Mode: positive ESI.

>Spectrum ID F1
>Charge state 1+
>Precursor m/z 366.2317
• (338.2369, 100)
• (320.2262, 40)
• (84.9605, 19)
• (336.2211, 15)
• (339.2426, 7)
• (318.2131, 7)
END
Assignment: Precursor loses CO to 338.2369, CH2O to 336.2211, CH2O2 to 320.2262. Ranked ion formulas (unconfirmed): C17H36NO5S+ 0.17. Elutes at 723 s.

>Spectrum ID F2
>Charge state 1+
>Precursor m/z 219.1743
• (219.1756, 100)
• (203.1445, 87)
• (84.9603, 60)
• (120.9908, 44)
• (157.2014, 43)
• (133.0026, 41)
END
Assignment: Ion formula probably C15H23O+. A better scan would help confirm this. Elutes at 751 s.

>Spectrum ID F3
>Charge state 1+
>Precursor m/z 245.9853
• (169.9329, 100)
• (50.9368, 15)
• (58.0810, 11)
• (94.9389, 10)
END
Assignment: Likely inorganic or metal-containing ion. Elutes at 784 s.

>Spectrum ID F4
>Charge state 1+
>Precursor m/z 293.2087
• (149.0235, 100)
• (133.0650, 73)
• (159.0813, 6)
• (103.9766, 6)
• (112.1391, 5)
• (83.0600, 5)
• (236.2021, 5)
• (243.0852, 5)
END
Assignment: Low-mass fragments fit 83.0600 C4H7N2+. Ranked ion formulas (unconfirmed): C16H30NaO3+ 0.08. Elutes at 632 s.

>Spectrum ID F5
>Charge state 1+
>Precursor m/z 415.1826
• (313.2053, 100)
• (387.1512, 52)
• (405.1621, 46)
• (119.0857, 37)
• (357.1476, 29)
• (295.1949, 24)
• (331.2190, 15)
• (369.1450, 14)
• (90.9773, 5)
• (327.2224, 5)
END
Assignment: Precursor loses C2H4 to 387.1512. Low-mass fragments fit 119.0857 C9H11+. Elutes at 707 s.

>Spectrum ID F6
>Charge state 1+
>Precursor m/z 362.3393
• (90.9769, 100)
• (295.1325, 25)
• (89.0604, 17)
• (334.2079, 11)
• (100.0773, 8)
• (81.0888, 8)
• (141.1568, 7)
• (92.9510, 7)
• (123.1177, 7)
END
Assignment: Composition C22H45NNaO+; not identified further. Another ion of the same compound would help confirm this. Much of the strong signal is not assigned to this ion. Elutes at 665 s.

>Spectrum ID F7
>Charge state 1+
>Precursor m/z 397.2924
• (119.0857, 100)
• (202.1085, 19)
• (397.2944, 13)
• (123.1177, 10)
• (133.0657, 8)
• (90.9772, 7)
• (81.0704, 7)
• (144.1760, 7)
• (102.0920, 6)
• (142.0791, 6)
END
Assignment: Low-mass fragments fit 119.0857 C9H11+, 102.0920 C5H12NO+, 81.0704 C6H9+. Elutes at 642 s.

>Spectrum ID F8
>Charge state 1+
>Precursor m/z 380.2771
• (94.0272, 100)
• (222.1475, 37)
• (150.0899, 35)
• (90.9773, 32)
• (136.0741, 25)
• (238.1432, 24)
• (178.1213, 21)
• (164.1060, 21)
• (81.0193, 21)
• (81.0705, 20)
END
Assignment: Low-mass fragments fit 81.0705 C6H9+. Elutes at 686 s.

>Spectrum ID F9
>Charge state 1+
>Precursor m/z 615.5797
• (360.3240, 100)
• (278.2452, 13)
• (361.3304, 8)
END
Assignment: Ion formula probably C38H76N2NaO2+. Another ion of the same compound would help confirm this. Elutes at 692 s.
Peaks:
278.2452 C16H33NNaO+
360.3240 C22H43NNaO+

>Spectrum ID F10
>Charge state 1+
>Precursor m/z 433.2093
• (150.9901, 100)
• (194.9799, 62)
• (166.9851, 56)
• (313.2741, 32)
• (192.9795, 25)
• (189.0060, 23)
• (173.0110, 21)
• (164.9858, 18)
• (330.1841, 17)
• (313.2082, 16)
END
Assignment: No confident match or formula. Elutes at 723 s.

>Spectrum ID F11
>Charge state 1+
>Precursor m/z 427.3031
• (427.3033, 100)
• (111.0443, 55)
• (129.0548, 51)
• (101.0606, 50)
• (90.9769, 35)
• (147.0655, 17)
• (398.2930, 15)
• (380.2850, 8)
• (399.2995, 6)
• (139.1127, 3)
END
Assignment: Low-mass fragments fit 147.0655 C6H11O4+, 129.0548 C6H9O3+, 111.0443 C6H7O2+. Elutes at 697 s.

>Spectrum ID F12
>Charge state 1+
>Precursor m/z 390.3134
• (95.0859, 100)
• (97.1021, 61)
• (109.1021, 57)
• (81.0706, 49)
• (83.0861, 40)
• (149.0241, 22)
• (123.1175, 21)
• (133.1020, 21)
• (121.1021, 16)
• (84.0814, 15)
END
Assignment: Low-mass fragments fit 133.1020 C10H13+, 123.1175 C9H15+, 95.0859 C7H11+, 84.0814 C5H10N+, 83.0861 C6H11+, 81.0706 C6H9+. Elutes at 687 s.

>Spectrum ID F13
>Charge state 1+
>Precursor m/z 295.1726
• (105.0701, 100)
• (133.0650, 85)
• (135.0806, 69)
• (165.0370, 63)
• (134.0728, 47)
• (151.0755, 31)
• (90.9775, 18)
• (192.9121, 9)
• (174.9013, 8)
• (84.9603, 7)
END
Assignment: Ion formula probably C17H27O2S+. Elutes at 650 s.
Peaks:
105.0701 C8H9+
133.0650 C9H9O+
134.0728 C9H10O+•
135.0806 C9H11O+
151.0755 C9H11O2+
165.0370 C9H9OS+

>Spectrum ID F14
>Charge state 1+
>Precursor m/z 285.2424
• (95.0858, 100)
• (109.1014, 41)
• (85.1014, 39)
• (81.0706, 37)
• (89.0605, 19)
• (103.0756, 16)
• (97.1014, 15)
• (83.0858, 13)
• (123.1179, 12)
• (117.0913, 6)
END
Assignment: A weak lead: MG 14:0, C17H34O4, [M+H-H2O]+. Elutes at 662 s.
Peaks:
81.0706 C6H9+
83.0858 C6H11+
85.1014 C6H13+
95.0858 C7H11+
97.1014 C7H13+
103.0756 C5H11O2+
109.1014 C8H13+
117.0913 C6H13O2+
123.1179 C9H15+

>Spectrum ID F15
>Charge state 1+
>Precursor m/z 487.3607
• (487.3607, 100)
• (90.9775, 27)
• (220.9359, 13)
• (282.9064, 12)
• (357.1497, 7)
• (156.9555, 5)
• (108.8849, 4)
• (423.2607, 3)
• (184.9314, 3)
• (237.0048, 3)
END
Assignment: Ion formula probably C25H52NaO7+. Another ion of the same compound would help confirm this. Elutes at 698 s.

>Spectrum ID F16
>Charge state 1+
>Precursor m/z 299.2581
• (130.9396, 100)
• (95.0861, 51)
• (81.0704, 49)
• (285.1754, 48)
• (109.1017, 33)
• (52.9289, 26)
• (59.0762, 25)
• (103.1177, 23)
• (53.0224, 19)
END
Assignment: Composition C18H35O3+; not identified further. Elutes at 651 s.

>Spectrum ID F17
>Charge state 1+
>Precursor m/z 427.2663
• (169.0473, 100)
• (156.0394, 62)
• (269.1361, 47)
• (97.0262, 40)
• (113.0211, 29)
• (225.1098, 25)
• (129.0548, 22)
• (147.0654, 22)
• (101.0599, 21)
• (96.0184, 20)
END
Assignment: Ion formula probably C21H40NaO7+. Elutes at 660 s.
Peaks:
97.0262 C3H6NaO2+
101.0599 C5H9O2+
113.0211 C3H6NaO3+
129.0548 C6H9O3+
147.0654 C6H11O4+
169.0473 C6H10NaO4+
225.1098 C10H18NaO4+
269.1361 C12H22NaO5+

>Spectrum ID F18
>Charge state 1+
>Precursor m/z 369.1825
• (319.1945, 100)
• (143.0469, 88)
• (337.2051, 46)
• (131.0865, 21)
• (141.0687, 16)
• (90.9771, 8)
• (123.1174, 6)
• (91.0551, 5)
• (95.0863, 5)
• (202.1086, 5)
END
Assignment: Low-mass fragments fit 123.1174 C9H15+, 95.0863 C7H11+. Elutes at 640 s.

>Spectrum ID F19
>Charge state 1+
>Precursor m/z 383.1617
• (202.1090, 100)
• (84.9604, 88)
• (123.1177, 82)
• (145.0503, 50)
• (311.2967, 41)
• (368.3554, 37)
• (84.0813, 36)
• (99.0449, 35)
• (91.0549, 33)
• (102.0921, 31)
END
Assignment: Low-mass fragments fit 145.0503 C6H9O4+, 102.0921 C5H12NO+, 91.0549 C7H7+, 84.0813 C5H10N+. Possible markers: 91.0549 (benzyl or tropylium), 84.0813 (lysine or pipecolate immonium). Elutes at 632 s.

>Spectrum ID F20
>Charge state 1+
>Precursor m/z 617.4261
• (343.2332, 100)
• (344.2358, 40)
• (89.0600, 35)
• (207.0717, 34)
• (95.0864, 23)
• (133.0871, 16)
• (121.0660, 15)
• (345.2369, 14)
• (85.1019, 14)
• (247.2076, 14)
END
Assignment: Low-mass fragments fit 89.0600 C4H9O2+, 85.1019 C6H13+. Possible markers: 89.0600 (polyethylene glycol unit). Elutes at 659 s.

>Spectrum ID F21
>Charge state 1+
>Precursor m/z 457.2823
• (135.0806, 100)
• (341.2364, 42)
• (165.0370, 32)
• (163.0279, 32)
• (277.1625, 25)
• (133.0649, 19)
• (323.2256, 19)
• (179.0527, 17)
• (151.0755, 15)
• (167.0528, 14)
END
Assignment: Ion formula probably C25H45O3S2+. A better scan would help confirm this. Elutes at 649 s.
Peaks:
133.0649 C9H9O+
135.0806 C9H11O+
151.0755 C9H11O2+
165.0370 C9H9OS+
167.0528 C9H11OS+
179.0527 C10H11OS+
277.1625 C17H25OS+

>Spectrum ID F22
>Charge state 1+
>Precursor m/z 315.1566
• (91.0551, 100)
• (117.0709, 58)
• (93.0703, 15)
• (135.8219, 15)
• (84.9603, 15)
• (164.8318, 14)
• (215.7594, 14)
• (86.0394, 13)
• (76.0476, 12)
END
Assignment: Ion formula probably C17H24NaO4+. Elutes at 636 s.
Peaks:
91.0551 C7H7+
93.0703 C7H9+
117.0709 C9H9+

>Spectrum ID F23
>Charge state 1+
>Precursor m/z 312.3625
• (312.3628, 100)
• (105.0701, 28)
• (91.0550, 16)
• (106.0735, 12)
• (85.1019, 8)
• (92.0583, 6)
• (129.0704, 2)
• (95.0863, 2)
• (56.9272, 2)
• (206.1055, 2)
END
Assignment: Low-mass fragments fit 105.0701 C8H9+, 85.1019 C6H13+. Elutes at 644 s.

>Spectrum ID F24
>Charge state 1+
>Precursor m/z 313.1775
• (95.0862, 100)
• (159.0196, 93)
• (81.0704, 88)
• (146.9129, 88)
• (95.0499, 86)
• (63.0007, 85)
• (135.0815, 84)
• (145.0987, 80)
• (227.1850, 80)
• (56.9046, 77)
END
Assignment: Ion C18H26NaO3+, likely [M+Na]+ of C18H26O3; structure open. Elutes at 627 s.

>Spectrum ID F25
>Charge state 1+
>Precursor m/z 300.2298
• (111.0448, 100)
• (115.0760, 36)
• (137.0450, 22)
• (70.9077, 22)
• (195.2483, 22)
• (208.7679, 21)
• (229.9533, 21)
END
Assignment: Low-mass fragments fit 115.0760 C6H11O2+, 111.0448 C6H7O2+. Elutes at 668 s.

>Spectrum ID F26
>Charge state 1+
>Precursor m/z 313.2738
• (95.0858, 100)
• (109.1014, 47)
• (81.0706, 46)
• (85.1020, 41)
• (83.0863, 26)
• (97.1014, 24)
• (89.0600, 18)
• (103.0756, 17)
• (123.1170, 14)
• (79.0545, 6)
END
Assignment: Probably MG 16:0, C19H38O4, as [M+H-H2O]+. Elutes at 722 s.
Peaks:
79.0545 C6H7+
81.0706 C6H9+
83.0863 C6H11+
85.1020 C6H13+
95.0858 C7H11+
97.1014 C7H13+
103.0756 C5H11O2+
109.1014 C8H13+
123.1170 C9H15+

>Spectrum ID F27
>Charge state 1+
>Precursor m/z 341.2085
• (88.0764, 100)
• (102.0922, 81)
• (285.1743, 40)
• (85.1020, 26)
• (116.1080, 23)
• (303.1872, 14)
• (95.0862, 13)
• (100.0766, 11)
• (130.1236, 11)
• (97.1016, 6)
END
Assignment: Composition C17H34KO4+; not identified further. Another ion of the same compound would help confirm this. Elutes at 661 s.

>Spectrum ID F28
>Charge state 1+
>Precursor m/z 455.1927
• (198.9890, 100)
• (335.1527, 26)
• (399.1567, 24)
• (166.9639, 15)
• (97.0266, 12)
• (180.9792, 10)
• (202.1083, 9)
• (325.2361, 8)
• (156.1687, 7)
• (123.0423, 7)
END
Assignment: No annotation. Elutes at 662 s.

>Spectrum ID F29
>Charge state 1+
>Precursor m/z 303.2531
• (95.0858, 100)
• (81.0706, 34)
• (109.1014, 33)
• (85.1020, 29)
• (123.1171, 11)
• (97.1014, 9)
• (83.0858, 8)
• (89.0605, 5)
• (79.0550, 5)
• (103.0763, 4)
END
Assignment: A weak lead: MG 14:0, C17H34O4, [M+H]+. Elutes at 660 s.
Peaks:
79.0550 C6H7+
81.0706 C6H9+
83.0858 C6H11+
85.1020 C6H13+
95.0858 C7H11+
97.1014 C7H13+
103.0763 C5H11O2+
109.1014 C8H13+
123.1171 C9H15+

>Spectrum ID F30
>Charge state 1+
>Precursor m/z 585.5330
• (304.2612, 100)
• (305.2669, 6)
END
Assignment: Ion formula probably C36H70N2NaO2+. Elutes at 713 s.
Peaks:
304.2612 C18H35NNaO+

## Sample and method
MS platform: Thermo Fusion
Material: metabolite standards
Run type: standard
Project: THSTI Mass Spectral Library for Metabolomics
Keywords: metabolomics, standards
